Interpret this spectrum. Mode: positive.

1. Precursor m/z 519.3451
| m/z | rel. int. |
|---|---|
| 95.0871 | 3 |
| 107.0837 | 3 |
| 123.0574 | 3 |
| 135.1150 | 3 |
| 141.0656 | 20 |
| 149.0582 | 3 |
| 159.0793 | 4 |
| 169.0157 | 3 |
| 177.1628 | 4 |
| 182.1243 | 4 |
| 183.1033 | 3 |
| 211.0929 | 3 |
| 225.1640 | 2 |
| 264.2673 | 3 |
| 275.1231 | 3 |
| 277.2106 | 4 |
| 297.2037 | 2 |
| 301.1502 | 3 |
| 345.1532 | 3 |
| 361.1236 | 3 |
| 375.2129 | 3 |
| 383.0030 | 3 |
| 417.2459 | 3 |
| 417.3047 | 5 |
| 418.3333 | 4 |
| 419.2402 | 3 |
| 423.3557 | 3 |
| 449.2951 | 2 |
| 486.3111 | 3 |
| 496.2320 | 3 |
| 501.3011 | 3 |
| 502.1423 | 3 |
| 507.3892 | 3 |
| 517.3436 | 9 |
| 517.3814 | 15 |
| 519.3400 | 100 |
By mass alone: 135.1150 C10H15+. Retention 313 s.

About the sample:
Species: Homo sapiens
Instrument: maXis
Preparation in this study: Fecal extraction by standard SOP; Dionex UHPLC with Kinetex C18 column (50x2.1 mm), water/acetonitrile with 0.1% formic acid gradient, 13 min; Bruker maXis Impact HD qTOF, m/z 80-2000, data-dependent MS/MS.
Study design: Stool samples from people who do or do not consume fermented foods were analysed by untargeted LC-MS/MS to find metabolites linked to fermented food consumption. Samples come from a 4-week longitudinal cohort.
Material: feces
Project: Danone fermentation study
MassIVE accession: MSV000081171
